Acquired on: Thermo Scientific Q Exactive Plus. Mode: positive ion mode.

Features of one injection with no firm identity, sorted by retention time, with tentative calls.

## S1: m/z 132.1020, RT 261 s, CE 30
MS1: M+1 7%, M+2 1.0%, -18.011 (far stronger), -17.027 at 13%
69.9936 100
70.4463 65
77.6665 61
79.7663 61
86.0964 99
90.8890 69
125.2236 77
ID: Likely formula C6H13NO2 ([M+H]+, ion C6H14NO2+). Some main peaks are unassigned, so the spectrum may be mixed.

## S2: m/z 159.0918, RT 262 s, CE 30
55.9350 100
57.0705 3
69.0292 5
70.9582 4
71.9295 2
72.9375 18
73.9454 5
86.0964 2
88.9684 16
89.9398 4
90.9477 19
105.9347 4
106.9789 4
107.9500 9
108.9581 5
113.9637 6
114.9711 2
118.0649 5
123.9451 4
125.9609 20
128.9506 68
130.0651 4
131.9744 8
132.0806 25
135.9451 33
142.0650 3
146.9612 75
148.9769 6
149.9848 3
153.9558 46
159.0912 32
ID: Likely inorganic or metal-containing ion. The spectrum may be mixed.

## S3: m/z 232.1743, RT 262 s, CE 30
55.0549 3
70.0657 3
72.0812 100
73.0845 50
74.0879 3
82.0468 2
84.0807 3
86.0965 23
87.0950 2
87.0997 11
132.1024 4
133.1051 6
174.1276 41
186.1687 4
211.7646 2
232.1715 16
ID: Likely formula C11H22N2O3 ([M+H]+, ion C11H23N2O3+). What was isolated is the M+1 isotope of that ion.

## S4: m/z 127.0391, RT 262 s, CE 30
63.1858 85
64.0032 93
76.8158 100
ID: Best ion formula, uncertain: C6H7O3+. This ion alone may not settle the call. Some main peaks are unassigned, so the spectrum may be mixed. The spectrum may be mixed.

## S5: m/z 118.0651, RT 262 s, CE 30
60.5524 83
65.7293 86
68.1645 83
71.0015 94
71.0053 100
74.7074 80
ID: Best ion formula, uncertain: C8H8N+. May be an in-source fragment. Some main peaks are unassigned, so the spectrum may be mixed. The spectrum may be mixed.

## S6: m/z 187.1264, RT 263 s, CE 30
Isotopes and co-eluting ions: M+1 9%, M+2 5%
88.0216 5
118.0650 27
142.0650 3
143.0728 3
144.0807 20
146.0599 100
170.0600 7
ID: Best ion formula, uncertain: C9H19N2S+. The call may need more than this one scan. Some main peaks are unassigned, so the spectrum may be mixed.

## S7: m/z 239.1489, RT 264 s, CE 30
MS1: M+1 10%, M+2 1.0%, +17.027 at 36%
89.0598 100 C4H9O2+ from *CCOCCO
107.0703 3
130.0863 2
133.0859 37
151.0965 3
177.1122 4
195.1228 2
239.1491 7 C10H23O6+ (precursor)
ID: Likely pentaethylene glycol, OCCOCCOCCOCCOCCO (C10H22O6, [M+H]+).
Chance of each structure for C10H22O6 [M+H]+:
- pentaethylene glycol, OCCOCCOCCOCCOCCO: 0.90
- something else: 0.10

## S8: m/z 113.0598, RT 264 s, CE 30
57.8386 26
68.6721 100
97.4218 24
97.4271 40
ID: Best ion formula, uncertain: C6H9O2+. This scan alone may not settle the call. Some main peaks are unassigned, so the spectrum may be mixed. The spectrum may be mixed.

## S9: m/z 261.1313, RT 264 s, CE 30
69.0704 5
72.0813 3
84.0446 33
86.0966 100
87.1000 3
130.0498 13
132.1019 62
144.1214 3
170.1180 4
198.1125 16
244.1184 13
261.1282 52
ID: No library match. No confident formula. By mass alone: 132.1019 C6H14NO2+, 86.0966 C5H12N+, 84.0446 C4H6NO+. The spectrum may be mixed.

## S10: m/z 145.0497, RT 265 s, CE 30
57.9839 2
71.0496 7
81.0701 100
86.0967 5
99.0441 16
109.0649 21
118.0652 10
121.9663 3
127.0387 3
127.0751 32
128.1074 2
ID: The ion is C6H9O4+. The spectrum may be mixed.

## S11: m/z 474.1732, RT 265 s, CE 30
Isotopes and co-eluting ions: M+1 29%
132.0445 7 C8H6NO+
194.0674 2
259.1192 8 C13H15N4O2+
284.1131 5
302.1249 11 C14H16N5O3+
327.1219 3
345.1306 100 C15H17N6O4+
346.1323 11
474.1733 35 C20H24N7O7+ (precursor)
ID: [M+H]+ of C20H23N7O7; best candidate, uncertain: Folinic acid, Nc1nc(=O)c2c([nH]1)NCC(CNc1ccc(C(=O)NC(CCC(=O)O)C(=O)O)cc1)N2C=O.
Chance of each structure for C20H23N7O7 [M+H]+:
- Folinic acid, Nc1nc(=O)c2c([nH]1)NCC(CNc1ccc(C(=O)NC(CCC(=O)O)C(=O)O)cc1)N2C=O: 0.58
- CN1C(=O)c2nc(N)nc(=O)n2CC1CNc1ccc(C(=O)NC(CCC(=O)O)C(=O)O)cc1: 0.15
- 10-Formyltetrahydrofolate, Nc1nc2c(c(=O)[nH]1)NC(CN(C=O)c1ccc(C(=O)NC(CCC(=O)O)C(=O)O)cc1)CN2: 0.05
- Nc1nc(O)c2c(n1)NC(CNc1ccc(C(=O)NC(CCC(=O)O)C(=O)O)cc1)CN2C=O: 0.05
- something else: 0.17

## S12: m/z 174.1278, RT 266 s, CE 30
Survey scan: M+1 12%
57.0701 2 C4H9+
65.9995 2
86.0062 2
87.0442 4
88.0216 3
100.0756 13
118.0652 8 C8H8N+ (C4H8 lost)
125.9249 2
130.0319 2
132.0807 17 C9H10N+ (C3H6 lost)
145.0887 3 C10H11N+•
146.0962 2 C10H12N+ (C2H4 lost)
157.0761 5
158.0599 2
158.0953 2
159.1041 4 C11H13N+•
174.1277 100 C12H16N+ (precursor)
ID: [M+H]+ of C12H15N; best candidate, uncertain: 2,2,4-Trimethyl-1,2-dihydroquinoline, CC1=CC(C)(C)Nc2ccccc21. This scan alone may not settle the call.
Chance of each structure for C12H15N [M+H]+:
- 2,2,4-Trimethyl-1,2-dihydroquinoline, CC1=CC(C)(C)Nc2ccccc21: 0.53
- 2,2,3-trimethyl-1H-quinoline, CC1=Cc2ccccc2NC1(C)C: 0.03
- something else: 0.44

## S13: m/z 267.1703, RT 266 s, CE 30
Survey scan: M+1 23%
70.0656 3
72.0812 94 C4H10N+
73.0288 5 C3H5O2+
74.0603 9 C3H8NO+
84.0804 3
89.0599 3
89.1075 5 C4H13N2+
103.0390 9 C4H7O3+
133.0855 2
137.0595 74 C8H9O2+
138.0628 3
166.0868 3
178.7798 3
179.0701 20 C10H11O3+ (C4H12N2 lost)
250.1438 100 C14H20NO3+ (NH3 lost)
250.1653 2
251.1467 5
267.1701 87 C14H23N2O3+ (precursor)
ID: [M+H]+ of C14H22N2O3; best candidate, uncertain: COc1cc(CCC(=O)NCCCCN)ccc1O. Class: Phenols.
Chance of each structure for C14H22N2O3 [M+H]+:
- COc1cc(CCC(=O)NCCCCN)ccc1O: 0.54
- something else: 0.46

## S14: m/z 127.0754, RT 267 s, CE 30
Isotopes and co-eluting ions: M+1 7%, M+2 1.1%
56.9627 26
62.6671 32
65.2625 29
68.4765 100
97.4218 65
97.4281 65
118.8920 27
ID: The ion is C7H11O2+. This scan alone may not settle the call. Some main peaks are unassigned, so the spectrum may be mixed.

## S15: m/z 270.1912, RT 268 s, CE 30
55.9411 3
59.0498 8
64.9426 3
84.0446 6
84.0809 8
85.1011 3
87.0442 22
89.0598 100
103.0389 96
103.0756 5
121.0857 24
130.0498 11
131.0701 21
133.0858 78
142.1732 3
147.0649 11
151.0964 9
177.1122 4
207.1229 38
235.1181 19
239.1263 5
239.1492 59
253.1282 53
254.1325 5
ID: Best ion formula, uncertain: C12H24N5O2+. This scan alone may not settle the call. The spectrum may be mixed.

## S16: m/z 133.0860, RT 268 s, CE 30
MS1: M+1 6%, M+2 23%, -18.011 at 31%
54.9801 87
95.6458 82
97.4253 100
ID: Best ion formula, uncertain: C6H13O3+. This scan alone may not settle the call. Some main peaks are unassigned, so the spectrum may be mixed.
